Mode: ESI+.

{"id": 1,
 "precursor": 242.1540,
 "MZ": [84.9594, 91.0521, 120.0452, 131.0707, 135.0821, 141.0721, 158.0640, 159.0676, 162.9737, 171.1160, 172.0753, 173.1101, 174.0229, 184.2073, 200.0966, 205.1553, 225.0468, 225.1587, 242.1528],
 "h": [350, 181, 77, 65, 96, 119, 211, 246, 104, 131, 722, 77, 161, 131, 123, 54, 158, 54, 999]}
Composition C16H20NO+; not identified further. Observed at 12.2 min.

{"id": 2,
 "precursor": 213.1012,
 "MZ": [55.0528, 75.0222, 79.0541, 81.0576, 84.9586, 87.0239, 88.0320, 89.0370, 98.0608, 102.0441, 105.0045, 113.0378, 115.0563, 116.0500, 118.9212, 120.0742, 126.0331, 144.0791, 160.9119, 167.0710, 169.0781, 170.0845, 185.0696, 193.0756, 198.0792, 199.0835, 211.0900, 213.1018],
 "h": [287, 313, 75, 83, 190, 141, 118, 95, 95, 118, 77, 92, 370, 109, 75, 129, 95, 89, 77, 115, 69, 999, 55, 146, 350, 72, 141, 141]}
C13H13N2O+; most likely C13H12N2O as [M+H]+. No structure assigned. This scan alone may not settle the call. Observed at 12.2 min.
Candidates for C13H12N2O [M+H]+, with the chance of each: Harmine, COc1ccc2c(c1)[nH]c1c(C)nccc12: 0.29; 6-Methoxyharman, COc1ccc2[nH]c3c(C)nccc3c2c1: 0.06; something else: 0.65

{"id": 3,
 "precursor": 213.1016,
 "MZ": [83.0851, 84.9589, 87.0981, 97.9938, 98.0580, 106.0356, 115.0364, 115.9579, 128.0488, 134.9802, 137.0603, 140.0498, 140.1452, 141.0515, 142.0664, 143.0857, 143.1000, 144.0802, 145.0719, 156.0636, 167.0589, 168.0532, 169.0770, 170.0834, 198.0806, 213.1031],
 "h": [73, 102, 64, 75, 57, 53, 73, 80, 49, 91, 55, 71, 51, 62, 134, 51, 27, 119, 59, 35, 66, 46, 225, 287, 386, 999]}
Mass differences fit C2H6O to 167.0589. Composition C13H13N2O+; not identified further. Observed at 12.2 min.

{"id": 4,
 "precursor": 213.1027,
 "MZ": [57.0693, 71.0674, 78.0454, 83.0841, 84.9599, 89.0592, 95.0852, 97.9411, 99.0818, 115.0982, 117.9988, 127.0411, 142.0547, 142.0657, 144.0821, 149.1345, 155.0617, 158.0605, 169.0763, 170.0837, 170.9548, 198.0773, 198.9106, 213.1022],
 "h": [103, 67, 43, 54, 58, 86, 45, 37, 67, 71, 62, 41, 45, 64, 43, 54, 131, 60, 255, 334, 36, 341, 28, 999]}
C13H13N2O+; most likely C13H12N2O as [M+H]+. No structure assigned. Observed at 12.2 min.

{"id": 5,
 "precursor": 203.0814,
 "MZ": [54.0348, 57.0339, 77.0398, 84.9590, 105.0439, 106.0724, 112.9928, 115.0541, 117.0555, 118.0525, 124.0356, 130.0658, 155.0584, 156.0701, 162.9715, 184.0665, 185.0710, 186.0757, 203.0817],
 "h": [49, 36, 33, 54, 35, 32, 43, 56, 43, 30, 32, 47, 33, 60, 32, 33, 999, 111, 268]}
Mass differences fit H2O to 185.0710. [M+H]+ of C11H10N2O2, probably Vasicinone, O=c1c2ccccc2nc2n1CCC2O. Class: Diazanaphthalenes. This scan alone may not settle the call. Observed at 12.2 min.
Candidates for C11H10N2O2 [M+H]+, with the chance of each: Vasicinone, O=c1c2ccccc2nc2n1CCC2O: 0.83; something else: 0.17

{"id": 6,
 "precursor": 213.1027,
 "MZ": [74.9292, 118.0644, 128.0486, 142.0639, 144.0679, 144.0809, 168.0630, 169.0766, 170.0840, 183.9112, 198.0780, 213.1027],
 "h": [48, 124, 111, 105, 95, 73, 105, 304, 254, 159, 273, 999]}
Fragments: 169.0766 C11H9N2+, 144.0809 C10H10N+, 128.0486 C9H6N+, 118.0644 C8H8N+. [M+H]+ of C13H12N2O, probably Harmine, COc1ccc2c(c1)[nH]c1c(C)nccc12. Class: Harmala alkaloids. Observed at 12.2 min.
Candidates for C13H12N2O [M+H]+, with the chance of each: Harmine, COc1ccc2c(c1)[nH]c1c(C)nccc12: 0.84; something else: 0.16

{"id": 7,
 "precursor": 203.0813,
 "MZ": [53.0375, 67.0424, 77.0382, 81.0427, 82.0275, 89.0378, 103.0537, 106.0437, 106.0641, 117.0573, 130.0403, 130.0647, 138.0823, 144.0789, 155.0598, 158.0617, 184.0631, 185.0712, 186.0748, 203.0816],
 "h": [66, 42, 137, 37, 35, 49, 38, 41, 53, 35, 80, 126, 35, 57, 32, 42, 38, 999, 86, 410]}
Mass differences fit H2O to 185.0712. Tentatively Vasicinone, O=c1c2ccccc2nc2n1CCC2O (C11H10N2O2, [M+H]+). Class: Diazanaphthalenes. Observed at 12.2 min.
Candidates for C11H10N2O2 [M+H]+, with the chance of each: Vasicinone, O=c1c2ccccc2nc2n1CCC2O: 0.63; something else: 0.37

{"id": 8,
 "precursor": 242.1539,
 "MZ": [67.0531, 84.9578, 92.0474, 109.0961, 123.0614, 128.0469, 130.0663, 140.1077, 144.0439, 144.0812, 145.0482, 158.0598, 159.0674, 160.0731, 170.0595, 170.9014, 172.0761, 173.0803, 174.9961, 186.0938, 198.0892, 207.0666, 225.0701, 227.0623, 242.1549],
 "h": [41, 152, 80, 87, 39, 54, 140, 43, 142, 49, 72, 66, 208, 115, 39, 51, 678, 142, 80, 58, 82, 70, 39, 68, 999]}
Composition C16H20NO+; not identified further. This scan alone may not settle the call. Observed at 12.2 min.

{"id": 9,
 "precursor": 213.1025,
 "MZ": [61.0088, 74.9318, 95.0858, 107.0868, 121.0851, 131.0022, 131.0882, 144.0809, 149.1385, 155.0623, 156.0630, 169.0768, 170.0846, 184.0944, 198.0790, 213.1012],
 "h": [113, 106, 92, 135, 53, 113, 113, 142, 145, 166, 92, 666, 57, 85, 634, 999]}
Fragment formulas: 169.0768 C11H9N2+, 144.0809 C10H10N+. C13H13N2O+; most likely C13H12N2O as [M+H]+. No structure assigned. Observed at 12.2 min.
Candidates for C13H12N2O [M+H]+, with the chance of each: Harmine, COc1ccc2c(c1)[nH]c1c(C)nccc12: 0.29; 7-methoxy-1-methyl-5H-pyrido[4,3-b]indole, COc1ccc2c(c1)[nH]c1ccnc(C)c12: 0.13; 6-Methoxyharman, COc1ccc2[nH]c3c(C)nccc3c2c1: 0.08; something else: 0.50

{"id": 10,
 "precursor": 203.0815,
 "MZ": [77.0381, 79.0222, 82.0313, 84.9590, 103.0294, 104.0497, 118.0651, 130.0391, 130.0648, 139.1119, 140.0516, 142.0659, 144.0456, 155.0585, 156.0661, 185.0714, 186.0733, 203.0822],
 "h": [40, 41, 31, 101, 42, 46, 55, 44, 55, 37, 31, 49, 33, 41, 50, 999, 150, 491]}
Mass differences fit H2O to 185.0714. Fragment formulas: 185.0714 C11H9N2O+, 142.0659 C10H8N+, 130.0648 C9H8N+, 118.0651 C8H8N+. Tentatively Vasicinone, O=c1c2ccccc2nc2n1CCC2O (C11H10N2O2, [M+H]+). Class: Diazanaphthalenes. Observed at 12.2 min.
Candidates for C11H10N2O2 [M+H]+, with the chance of each: Vasicinone, O=c1c2ccccc2nc2n1CCC2O: 0.64; something else: 0.36

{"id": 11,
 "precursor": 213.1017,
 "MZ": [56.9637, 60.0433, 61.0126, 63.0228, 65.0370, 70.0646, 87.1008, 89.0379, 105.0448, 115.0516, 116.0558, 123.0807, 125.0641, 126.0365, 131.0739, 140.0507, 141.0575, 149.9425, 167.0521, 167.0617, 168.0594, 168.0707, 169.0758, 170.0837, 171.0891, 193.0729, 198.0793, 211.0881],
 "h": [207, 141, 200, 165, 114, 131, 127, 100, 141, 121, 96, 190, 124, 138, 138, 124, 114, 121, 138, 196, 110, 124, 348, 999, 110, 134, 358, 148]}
Peaks explained: 169.0758 C11H9N2+, 105.0448 C6H5N2+, 70.0646 C4H8N+, 63.0228 C5H3+. C13H13N2O+; most likely C13H12N2O as [M+H]+. No structure assigned. Observed at 12.2 min.

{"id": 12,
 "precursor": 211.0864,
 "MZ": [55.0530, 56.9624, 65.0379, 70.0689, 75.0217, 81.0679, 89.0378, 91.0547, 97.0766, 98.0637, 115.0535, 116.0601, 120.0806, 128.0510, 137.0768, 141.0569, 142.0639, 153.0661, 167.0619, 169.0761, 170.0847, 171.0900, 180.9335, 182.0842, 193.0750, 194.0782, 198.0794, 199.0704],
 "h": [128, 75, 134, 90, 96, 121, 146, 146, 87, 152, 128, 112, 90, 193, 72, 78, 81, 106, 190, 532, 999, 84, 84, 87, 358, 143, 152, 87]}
Mass differences fit H2O to 193.0750, C2H2O to 169.0761. C13H11N2O+; most likely C13H10N2O as [M+H]+. No structure assigned. Observed at 12.2 min.
Candidates for C13H10N2O [M+H]+, with the chance of each: 1-Vhb-carboline, C=Cc1nccc2c1[nH]c1c(O)cccc12: 0.14; 1-acetyl beta carboline, CC(=O)c1nccc2c1[nH]c1ccccc12: 0.07; C=Cc1nccc2c1[nH]c1cccc(O)c12 (in silico): 0.04; something else: 0.75

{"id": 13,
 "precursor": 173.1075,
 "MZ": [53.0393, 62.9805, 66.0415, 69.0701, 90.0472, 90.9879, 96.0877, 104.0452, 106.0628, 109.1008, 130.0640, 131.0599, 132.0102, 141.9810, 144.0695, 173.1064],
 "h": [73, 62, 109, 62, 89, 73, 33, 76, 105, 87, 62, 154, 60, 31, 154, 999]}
Mass differences fit C3H6 to 131.0599. Fragments: 131.0599 C8H7N2+, 69.0701 C5H9+, 53.0393 C4H5+. Best ion formula, uncertain: C11H13N2+. Observed at 12.3 min.

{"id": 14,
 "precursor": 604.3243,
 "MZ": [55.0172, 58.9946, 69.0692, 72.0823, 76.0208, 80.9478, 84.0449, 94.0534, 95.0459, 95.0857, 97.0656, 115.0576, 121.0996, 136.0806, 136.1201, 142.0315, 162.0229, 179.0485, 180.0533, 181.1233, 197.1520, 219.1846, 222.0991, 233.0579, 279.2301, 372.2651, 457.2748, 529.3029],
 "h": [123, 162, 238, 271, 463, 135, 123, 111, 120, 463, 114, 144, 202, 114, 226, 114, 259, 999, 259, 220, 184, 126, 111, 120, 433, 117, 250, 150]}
Small ions: 95.0857 C7H11+, 84.0449 C4H6NO+. Observed at 12.3 min.

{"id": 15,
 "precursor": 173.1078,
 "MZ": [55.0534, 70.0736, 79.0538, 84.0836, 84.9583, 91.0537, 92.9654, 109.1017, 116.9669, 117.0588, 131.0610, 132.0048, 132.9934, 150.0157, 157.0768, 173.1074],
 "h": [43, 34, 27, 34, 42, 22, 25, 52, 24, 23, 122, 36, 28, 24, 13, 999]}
Mass differences fit C3H6 to 131.0610. Best ion formula, uncertain: C11H13N2+. This scan alone may not settle the call. Observed at 12.3 min.

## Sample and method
Source: Pseudomonas aeruginosa
MS platform: timsTOF Pro
Study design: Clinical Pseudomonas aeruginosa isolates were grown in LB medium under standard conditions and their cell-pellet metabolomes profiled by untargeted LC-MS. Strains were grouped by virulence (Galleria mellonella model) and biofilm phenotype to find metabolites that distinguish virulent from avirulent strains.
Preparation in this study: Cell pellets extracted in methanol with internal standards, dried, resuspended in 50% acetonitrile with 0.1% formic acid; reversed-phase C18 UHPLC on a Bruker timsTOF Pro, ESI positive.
Extract: methanol
Strain: isolate MHH16798
Time: grown to OD600 about 2
Medium: LB medium
Method: reversed-phase C18 LC-MS, ESI positive, timsTOF Pro
Material: bacterial cell pellet
Dataset: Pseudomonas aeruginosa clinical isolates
